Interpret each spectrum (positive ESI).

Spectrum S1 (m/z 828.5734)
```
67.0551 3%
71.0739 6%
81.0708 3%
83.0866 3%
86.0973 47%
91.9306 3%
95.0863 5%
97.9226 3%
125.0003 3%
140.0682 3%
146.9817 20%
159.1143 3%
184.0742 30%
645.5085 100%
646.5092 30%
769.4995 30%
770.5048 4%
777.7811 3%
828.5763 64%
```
Neutral losses: C3H9N to 769.4995. Main product ions: 769.4995 C40H75NaO10P+, 86.0973 C5H12N+. A weak lead: PC 35:1;O2, C43H84NO10P, [M+Na]+. Elutes at 6.8 min.

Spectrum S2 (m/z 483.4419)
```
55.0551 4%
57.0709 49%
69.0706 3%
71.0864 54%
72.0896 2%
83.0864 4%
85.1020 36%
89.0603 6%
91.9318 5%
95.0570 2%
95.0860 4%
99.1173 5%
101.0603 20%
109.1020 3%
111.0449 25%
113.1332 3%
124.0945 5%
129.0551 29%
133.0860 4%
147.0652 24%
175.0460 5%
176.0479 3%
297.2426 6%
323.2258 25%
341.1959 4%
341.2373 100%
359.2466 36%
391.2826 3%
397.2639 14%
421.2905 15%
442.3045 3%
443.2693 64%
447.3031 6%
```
Fragment formulas: 129.0551 C6H9O3+, 85.1020 C6H13+, 71.0864 C5H11+, 57.0709 C4H9+. Likely formula C30H58O4 ([M+H]+, ion C30H59O4+). Much of the strong signal is not assigned to this ion. Elutes at 6.7 min.

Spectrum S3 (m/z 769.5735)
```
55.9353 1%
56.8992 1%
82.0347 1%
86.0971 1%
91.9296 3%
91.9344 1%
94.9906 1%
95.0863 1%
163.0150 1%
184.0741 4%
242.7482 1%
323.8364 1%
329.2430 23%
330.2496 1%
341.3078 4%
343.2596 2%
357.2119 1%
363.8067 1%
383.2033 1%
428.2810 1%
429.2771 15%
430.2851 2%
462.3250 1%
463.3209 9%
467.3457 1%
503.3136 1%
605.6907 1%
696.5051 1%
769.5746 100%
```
Tentative composition C42H83NaO8P+. Another ion of the same compound would help confirm this. Elutes at 6.8 min.

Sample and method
Sample origin: Homo sapiens
Instrument: Q-Exactive
Study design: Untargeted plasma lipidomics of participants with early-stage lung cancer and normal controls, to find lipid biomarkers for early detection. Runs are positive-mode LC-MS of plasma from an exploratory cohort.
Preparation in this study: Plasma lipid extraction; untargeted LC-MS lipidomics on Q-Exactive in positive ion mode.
Method: positive mode LC-MS, Q-Exactive
Clinical group: early-stage lung cancer
Material: plasma
Dataset: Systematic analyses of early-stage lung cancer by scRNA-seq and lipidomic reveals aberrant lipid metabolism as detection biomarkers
